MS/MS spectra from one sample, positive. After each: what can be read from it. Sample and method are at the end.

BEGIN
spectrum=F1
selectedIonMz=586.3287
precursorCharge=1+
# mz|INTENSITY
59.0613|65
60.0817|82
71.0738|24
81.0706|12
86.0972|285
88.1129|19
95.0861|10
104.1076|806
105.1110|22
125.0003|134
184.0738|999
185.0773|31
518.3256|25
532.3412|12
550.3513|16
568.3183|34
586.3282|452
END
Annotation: Fragments with one fitting formula: 104.1076 C5H14NO+, 86.0972 C5H12N+, 60.0817 C3H10N+, 59.0613 C2H7N2+. Commonly read as 104.1076 (choline), though other structures fit. Retention 2.7 min.

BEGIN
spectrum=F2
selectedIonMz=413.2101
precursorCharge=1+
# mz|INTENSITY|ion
55.0551|27|
57.0707|111|C4H9+
59.0613|468|C2H7N2+
74.0973|22|
81.0706|43|C6H9+
83.0499|681|C5H7O+
88.1129|202|C5H14N+
91.9326|70|
95.0864|22|
102.1285|28|
109.0657|25|
109.1017|28|
119.0864|36|
129.0703|79|C10H9+
131.8700|20|
133.0653|36|
147.0808|25|
175.0159|175|
227.0470|354|C12H7N2O3+
283.1107|143|C16H15N2O3+
301.0848|184|C15H13N2O5+
313.1198|45|C17H17N2O4+
315.1367|46|C17H19N2O4+ loss of C6H10O
357.1469|999|C19H21N2O5+ loss of C4H8
358.1494|150|
373.1418|20|
402.6913|21|
413.2098|329|C23H29N2O5+ precursor
END
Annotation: Tentative composition C23H29N2O5+. This spectrum alone may not be enough to confirm it. (p = 0.59). Retention 2.7 min.
Possible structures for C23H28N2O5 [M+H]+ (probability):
- Reserpiline, COC(=O)C1=COC(C)C2CN3CCc4c([nH]c5cc(OC)c(OC)cc45)C3CC12, p=32%
- something else, p=68%

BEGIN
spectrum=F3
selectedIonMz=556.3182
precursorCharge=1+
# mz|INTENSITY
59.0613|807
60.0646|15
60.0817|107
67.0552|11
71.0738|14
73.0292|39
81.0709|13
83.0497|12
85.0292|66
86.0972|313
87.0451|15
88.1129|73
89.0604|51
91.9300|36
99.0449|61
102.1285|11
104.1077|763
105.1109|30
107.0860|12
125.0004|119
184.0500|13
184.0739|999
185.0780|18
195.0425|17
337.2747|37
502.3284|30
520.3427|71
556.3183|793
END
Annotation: Fragments with one fitting formula: 104.1077 C5H14NO+, 89.0604 C4H9O2+, 88.1129 C5H14N+, 86.0972 C5H12N+, 85.0292 C4H5O2+, 60.0817 C3H10N+, 59.0613 C2H7N2+. Commonly read as 104.1077 (choline), though other structures fit. Retention 2.7 min.

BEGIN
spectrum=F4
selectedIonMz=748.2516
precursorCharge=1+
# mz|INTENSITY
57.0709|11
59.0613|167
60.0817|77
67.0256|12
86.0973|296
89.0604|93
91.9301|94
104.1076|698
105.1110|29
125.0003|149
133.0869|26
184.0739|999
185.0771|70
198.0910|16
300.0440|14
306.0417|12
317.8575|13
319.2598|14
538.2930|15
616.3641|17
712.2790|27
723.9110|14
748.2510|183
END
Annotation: Fragments with one fitting formula: 104.1076 C5H14NO+, 89.0604 C4H9O2+, 86.0973 C5H12N+, 60.0817 C3H10N+, 59.0613 C2H7N2+. Commonly read as 104.1076 (choline), though other structures fit. Retention 2.7 min.

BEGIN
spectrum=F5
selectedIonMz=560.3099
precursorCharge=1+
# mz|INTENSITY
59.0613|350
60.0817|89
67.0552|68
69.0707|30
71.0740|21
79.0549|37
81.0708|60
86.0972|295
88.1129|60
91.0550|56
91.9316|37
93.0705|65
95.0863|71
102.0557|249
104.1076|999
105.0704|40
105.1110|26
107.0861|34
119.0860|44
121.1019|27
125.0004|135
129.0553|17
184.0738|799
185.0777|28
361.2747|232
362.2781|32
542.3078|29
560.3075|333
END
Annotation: Fragments with one fitting formula: 104.1076 C5H14NO+, 102.0557 C4H8NO2+, 95.0863 C7H11+, 93.0705 C7H9+, 91.0550 C7H7+, 88.1129 C5H14N+, 86.0972 C5H12N+, 81.0708 C6H9+, 67.0552 C5H7+, 60.0817 C3H10N+, 59.0613 C2H7N2+. Commonly read as 104.1076 (choline), though other structures fit. Retention 2.8 min.

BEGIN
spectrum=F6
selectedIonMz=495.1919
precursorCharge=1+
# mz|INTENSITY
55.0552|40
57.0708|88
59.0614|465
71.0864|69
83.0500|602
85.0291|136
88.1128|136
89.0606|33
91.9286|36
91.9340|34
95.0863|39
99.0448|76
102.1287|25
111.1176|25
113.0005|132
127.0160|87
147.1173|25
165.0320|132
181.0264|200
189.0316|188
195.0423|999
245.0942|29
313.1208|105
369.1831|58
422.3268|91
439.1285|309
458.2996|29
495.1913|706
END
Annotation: Fragments with one fitting formula: 88.1128 C5H14N+, 85.0291 C4H5O2+, 71.0864 C5H11+, 59.0614 C2H7N2+, 57.0708 C4H9+. Retention 2.8 min.

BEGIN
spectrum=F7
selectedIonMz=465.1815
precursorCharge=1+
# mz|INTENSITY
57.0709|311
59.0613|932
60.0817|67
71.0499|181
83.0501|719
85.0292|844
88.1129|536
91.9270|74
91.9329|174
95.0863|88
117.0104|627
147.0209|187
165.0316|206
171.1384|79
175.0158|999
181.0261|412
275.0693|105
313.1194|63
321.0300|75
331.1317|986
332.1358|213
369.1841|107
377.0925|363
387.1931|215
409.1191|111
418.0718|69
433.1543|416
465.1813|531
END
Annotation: Precursor loses C4H8 to 409.1191. Fragments with one fitting formula: 95.0863 C7H11+, 88.1129 C5H14N+, 85.0292 C4H5O2+, 60.0817 C3H10N+, 59.0613 C2H7N2+, 57.0709 C4H9+. Commonly read as 85.0292 (the acylcarnitine marker), though other structures fit. Retention 2.8 min.

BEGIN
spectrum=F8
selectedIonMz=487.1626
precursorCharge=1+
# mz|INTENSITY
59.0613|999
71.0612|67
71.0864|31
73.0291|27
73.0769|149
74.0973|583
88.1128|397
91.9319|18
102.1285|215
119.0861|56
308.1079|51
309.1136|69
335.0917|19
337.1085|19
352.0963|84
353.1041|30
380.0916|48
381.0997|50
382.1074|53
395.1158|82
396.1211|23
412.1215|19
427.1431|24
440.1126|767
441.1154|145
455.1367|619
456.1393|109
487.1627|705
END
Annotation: Precursor loses CH4O to 455.1367. Fragments with one fitting formula: 119.0861 C9H11+, 102.1285 C6H16N+, 88.1128 C5H14N+, 74.0973 C4H12N+, 73.0769 C3H9N2+, 71.0612 C3H7N2+, 59.0613 C2H7N2+. Retention 2.8 min.

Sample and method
Organism or sample type: Homo sapiens
Mass spectrometer: Q-Exactive
Preparation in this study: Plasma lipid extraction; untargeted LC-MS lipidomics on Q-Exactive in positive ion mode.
Clinical group: normal control
Method: positive mode LC-MS, Q-Exactive
Material: plasma
Project: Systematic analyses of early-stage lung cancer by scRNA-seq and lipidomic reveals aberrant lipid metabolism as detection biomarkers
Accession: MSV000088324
